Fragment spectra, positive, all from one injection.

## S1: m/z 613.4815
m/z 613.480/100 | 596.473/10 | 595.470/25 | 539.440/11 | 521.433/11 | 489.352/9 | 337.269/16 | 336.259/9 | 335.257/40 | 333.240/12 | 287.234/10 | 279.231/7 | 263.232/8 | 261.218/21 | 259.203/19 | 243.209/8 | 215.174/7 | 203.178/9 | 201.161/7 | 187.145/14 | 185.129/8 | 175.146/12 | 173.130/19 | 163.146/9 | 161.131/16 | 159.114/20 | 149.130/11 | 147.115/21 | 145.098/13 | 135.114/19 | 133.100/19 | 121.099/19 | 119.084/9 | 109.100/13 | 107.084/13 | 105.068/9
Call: The ion is C39H65O5+. A better scan would help confirm this. Some main peaks are unassigned, so the spectrum may be mixed. RT 496 s.

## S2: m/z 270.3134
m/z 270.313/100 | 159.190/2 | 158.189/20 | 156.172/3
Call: The ion is C18H40N+. A better scan would help confirm this. RT 324 s.

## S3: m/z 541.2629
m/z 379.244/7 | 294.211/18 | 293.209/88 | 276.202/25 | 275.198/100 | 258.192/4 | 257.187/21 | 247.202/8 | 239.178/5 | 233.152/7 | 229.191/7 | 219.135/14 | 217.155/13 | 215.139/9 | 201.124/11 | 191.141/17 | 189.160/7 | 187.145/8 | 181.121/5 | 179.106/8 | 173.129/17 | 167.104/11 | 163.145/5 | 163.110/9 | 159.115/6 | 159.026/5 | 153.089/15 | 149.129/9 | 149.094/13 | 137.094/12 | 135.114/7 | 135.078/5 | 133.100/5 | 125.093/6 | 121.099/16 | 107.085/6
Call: The ion is C27H41O11+. This ion alone may not settle the call. Some main peaks are unassigned, so the spectrum may be mixed. RT 228 s.

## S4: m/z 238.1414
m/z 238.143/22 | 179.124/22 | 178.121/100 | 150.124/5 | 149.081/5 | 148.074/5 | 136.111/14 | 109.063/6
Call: Tentative composition C13H20NO3+. A better scan would help confirm this. Some main peaks are unassigned, so the spectrum may be mixed. RT 257 s.

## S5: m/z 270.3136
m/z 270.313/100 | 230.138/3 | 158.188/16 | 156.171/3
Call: The ion is C18H40N+. A better scan would help confirm this. RT 325 s.

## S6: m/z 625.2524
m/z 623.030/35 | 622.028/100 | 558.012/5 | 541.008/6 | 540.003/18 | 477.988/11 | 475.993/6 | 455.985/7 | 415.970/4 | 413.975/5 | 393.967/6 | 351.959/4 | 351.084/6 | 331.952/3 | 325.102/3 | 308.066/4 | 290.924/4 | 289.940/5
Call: Tentative composition C36H37N2O8+. Some main peaks are unassigned, so the spectrum may be mixed. RT 259 s.

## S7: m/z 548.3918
m/z 548.393/100 [C32H54NO6+ (precursor)] | 531.384/5 | 530.380/6 [C32H52NO5+ (loss of H2O)] | 417.355/6 | 416.353/11 [C27H46NO2+] | 406.261/4 [C23H36NO5+] | 405.261/5 [C24H37O5+] | 256.211/6 | 255.208/11 | 163.059/5 [C6H11O5+] | 145.046/4 | 133.046/4 | 115.037/7 | 97.027/5 [C5H5O2+]
Call: C32H54NO6+; most likely C32H53NO6 as [M+H]+. No structure assigned. A better scan would help confirm this. Estimated probability 0.72. RT 217 s.
Candidates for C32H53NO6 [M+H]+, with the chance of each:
CC1CCC2(NC1)OC1CC3C4CCC5CC(OC6OCC(O)C(O)C6O)CCC5(C)C4CCC3(C)C1C2C (in silico) (11%)
something else (89%)

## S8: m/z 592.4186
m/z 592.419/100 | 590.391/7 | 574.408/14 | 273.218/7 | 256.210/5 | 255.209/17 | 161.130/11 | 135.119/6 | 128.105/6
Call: Tentative composition C34H58NO7+. A better scan would help confirm this. RT 220 s.

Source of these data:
Sample origin: Solanum lycopersicum
Mass spectrometer: maXis
Run details: material: petiole; method: maXis QTOF, C18, positive mode
Study: 3D Nightshade MaXis
Keywords: Plant, Metabolomics, Untargeted Metabolomics, Nightshade
